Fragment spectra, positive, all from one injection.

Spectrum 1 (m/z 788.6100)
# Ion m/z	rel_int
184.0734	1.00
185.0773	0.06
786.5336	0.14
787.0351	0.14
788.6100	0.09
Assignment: Ion formula probably C44H85NO8P+. The selected precursor is its M+2 isotope peak. Eluted at 605 s.

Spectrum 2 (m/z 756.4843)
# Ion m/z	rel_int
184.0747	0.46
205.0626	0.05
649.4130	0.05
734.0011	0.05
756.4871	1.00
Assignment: Probably PS 34:4, C40H70NO10P, as [M+H]+. Eluted at 618 s.

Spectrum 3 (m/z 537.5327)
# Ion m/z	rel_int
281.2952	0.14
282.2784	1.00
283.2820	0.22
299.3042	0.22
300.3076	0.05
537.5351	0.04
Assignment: Main product ions: 299.3042 C18H39N2O+, 282.2784 C18H36NO+, 281.2952 C18H37N2+. Tentatively N-[2-(hexadecanoylamino)ethyl]hexadecanamide, CCCCCCCCCCCCCCCC(=O)NCCNC(=O)CCCCCCCCCCCCCCC or a related isomer (C34H68N2O2, [M+H]+). Eluted at 718 s.
Structure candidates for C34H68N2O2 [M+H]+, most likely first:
68% N-[2-(hexadecanoylamino)ethyl]hexadecanamide, CCCCCCCCCCCCCCCC(=O)NCCNC(=O)CCCCCCCCCCCCCCC
32% something else

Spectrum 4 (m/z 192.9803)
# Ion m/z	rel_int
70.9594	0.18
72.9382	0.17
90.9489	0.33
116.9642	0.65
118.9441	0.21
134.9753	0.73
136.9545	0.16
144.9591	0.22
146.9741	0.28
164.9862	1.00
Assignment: Reads as inorganic or metal-containing ion. Eluted at 798 s.

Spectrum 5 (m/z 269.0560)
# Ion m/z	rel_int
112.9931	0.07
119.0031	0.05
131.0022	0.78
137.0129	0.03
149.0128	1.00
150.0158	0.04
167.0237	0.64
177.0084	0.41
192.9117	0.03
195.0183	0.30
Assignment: Reads as metal adduct ion. Eluted at 800 s.

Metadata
Source given for the study: food metagenome
Acquired on: maXis
Preparation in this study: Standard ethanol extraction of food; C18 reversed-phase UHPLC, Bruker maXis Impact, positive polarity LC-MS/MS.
Sample: material: food; extract: ethanol; method: C18 RP-UHPLC, positive polarity, maXis Impact
Project: GFOP - Food - Plate9 complex
